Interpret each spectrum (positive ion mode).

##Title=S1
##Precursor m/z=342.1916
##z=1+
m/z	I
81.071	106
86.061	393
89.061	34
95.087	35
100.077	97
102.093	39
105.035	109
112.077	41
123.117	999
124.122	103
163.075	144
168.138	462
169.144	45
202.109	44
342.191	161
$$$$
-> Tentative composition C17H28NO6+. Eluted at 3.2 min.

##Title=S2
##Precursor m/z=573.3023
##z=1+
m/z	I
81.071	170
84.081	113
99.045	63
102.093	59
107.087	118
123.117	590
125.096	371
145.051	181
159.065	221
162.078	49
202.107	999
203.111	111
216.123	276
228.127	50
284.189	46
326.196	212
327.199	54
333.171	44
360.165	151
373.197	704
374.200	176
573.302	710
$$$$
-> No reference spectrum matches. No confident formula. By mass alone: 145.051 C7H5N4+, 84.081 C5H10N+, 81.071 C6H9+. Eluted at 3.2 min.

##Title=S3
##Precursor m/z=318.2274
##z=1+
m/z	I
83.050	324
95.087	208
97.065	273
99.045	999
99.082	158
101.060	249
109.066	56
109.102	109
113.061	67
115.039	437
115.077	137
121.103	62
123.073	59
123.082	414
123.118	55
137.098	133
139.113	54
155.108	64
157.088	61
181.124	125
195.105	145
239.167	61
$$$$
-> The ion is C16H32NO5+. Likely class: Carboxylic acids and derivatives. This scan alone may not settle the call. Eluted at 3.3 min.

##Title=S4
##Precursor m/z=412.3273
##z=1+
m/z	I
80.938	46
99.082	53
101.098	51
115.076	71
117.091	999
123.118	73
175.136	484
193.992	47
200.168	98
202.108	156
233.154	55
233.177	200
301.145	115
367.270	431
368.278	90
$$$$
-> Tentative composition C20H46NO7+. Eluted at 3.3 min.

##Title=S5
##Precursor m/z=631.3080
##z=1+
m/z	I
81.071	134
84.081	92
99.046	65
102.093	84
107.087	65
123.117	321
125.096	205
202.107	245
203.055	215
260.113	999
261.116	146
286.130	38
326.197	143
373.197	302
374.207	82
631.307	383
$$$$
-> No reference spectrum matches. No confident formula. By mass alone: 84.081 C5H10N+, 81.071 C6H9+. Eluted at 3.3 min.

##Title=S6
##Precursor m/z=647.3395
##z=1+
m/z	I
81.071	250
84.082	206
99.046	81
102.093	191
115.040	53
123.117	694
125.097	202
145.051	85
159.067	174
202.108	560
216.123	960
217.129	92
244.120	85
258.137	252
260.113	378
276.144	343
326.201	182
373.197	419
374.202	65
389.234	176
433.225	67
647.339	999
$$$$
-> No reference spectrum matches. No confident formula. By mass alone: 115.040 C5H7O3+. Eluted at 3.3 min.

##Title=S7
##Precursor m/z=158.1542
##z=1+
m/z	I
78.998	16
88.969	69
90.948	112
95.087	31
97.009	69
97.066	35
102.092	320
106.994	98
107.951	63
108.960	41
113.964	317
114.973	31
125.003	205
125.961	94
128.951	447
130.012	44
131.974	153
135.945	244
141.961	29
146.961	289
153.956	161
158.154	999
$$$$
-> Assigned ions: 102.092 C5H12NO+, 95.087 C7H11+. Tentative composition C9H20NO+. Some main peaks are unassigned, so the spectrum may be mixed. Eluted at 3.3 min.

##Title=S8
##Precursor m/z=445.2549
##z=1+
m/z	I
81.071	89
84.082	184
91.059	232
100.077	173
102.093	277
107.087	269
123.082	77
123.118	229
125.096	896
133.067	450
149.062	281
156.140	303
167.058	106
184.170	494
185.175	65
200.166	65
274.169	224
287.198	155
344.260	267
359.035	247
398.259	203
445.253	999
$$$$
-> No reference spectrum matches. No confident formula. By mass alone: 81.071 C6H9+. Eluted at 3.3 min.

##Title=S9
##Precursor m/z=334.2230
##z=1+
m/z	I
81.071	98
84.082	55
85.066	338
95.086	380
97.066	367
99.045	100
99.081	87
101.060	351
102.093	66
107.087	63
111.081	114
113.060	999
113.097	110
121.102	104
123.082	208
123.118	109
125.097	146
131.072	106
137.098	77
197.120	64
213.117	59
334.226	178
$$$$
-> Tentative composition C16H32NO6+. Another ion of the same compound would help confirm this. Eluted at 3.4 min.

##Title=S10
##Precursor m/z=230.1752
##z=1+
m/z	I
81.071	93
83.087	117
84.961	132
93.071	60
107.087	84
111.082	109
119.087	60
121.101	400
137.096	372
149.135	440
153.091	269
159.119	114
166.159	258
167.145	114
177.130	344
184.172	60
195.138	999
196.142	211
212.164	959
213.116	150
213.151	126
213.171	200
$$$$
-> The ion is C12H24NO3+. This scan alone may not settle the call. Eluted at 3.4 min.

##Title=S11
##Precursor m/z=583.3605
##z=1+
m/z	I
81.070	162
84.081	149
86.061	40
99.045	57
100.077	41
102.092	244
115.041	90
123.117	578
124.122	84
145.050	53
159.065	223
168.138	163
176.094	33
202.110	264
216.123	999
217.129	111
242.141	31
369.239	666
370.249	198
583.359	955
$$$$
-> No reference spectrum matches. Candidate ion formulas, none certain: C30H51N2O9+, score 0.12. By mass alone: 102.092 C5H12NO+, 99.045 C5H7O2+, 84.081 C5H10N+, 81.070 C6H9+. Eluted at 3.4 min.

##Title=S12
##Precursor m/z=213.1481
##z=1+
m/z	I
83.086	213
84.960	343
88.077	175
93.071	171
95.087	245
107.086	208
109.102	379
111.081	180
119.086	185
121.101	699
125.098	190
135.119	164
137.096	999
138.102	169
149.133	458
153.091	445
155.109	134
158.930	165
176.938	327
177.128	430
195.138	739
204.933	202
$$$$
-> Likely formula C12H20O3 ([M+H]+, ion C12H21O3+). Eluted at 3.4 min.

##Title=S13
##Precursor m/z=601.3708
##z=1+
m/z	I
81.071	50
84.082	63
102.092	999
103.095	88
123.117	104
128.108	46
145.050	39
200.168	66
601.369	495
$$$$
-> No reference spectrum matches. No confident formula. By mass alone: 102.092 C5H12NO+. Eluted at 3.4 min.

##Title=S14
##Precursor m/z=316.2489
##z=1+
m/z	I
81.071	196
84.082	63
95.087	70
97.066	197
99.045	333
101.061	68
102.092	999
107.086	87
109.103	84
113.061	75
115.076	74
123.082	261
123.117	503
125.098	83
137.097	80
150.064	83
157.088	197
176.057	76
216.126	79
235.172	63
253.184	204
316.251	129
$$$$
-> Tentative composition C17H34NO4+. Eluted at 3.5 min.

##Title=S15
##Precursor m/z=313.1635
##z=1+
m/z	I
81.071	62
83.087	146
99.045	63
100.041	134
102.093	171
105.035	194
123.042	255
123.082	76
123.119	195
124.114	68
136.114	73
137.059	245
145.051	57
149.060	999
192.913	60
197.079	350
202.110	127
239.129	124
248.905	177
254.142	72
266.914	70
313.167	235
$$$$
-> Tentative composition C16H25O6+. This scan alone may not settle the call. Eluted at 3.5 min.

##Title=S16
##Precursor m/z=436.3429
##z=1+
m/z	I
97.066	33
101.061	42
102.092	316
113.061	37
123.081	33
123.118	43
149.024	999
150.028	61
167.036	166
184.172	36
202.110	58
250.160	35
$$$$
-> The ion is C26H46NO4+. Likely class: Benzene and substituted derivatives. This scan alone may not settle the call. Eluted at 3.5 min.

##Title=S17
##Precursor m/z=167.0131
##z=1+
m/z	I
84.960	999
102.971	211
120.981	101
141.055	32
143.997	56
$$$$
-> Likely inorganic or metal-containing ion. Eluted at 3.5 min.

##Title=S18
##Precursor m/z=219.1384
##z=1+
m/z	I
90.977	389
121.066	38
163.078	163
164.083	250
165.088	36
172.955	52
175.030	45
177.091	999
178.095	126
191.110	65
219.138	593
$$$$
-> Likely formula C14H18O2 ([M+H]+, ion C14H19O2+). Eluted at 3.5 min.
Chance of each structure for C14H18O2 [M+H]+: 2,2,7,7-tetramethyl-3,6-dihydrofuro[3,2-g][1]benzofuran, CC1(C)Cc2ccc3c(c2O1)OC(C)(C)C3 0.22 | 2,2-dimethyl-7-(2-methylprop-2-enoxy)-3H-1-benzofuran, C=C(C)COc1cccc2c1OC(C)(C)C2 0.16 | 3,8-dimethyl-2,3,4,7,8,9-hexahydropyrano[2,3-g]chromene, CC1COc2cc3c(cc2C1)OCC(C)C3 0.06 | not listed 0.56

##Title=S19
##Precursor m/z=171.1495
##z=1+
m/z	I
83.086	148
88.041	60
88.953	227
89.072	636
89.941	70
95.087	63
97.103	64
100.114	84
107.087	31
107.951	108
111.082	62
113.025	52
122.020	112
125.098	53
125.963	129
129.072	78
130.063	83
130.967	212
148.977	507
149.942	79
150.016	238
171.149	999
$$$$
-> The ion is C9H19N2O+. This scan alone may not settle the call. Eluted at 3.5 min.

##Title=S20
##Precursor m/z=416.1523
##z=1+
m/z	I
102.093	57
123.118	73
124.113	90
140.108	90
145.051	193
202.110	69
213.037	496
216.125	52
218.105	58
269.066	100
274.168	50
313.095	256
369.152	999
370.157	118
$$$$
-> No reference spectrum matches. No confident formula. By mass alone: 145.051 C7H5N4+, 140.108 C8H14NO+. Eluted at 3.5 min.

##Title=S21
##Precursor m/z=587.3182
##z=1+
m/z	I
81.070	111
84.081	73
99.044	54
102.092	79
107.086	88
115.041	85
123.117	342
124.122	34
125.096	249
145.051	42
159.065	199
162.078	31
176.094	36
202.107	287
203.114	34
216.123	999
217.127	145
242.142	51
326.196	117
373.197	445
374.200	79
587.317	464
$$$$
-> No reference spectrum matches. No confident formula. By mass alone: 107.086 C8H11+, 102.092 C5H12NO+, 99.044 C5H7O2+, 84.081 C5H10N+, 81.070 C6H9+. Eluted at 3.5 min.

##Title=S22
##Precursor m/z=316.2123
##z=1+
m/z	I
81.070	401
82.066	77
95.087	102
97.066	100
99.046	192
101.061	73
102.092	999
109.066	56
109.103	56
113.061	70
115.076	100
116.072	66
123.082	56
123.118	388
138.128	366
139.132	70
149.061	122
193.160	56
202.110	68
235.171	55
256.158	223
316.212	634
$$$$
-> Main product ions: 149.061 C9H9O2+, 138.128 C9H16N+, 102.092 C5H12NO+, 97.066 C6H9O+, 95.087 C7H11+, 81.070 C6H9+. Tentative composition C16H30NO5+. Eluted at 3.6 min.

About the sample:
Listed for the study as a whole: Homo sapiens, environmental samples
Mass spectrometer: Orbitrap (Q-Exactive)
Preparation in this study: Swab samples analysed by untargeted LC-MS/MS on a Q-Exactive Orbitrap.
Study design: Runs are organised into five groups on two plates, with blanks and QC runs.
Sample metadata: material: swab
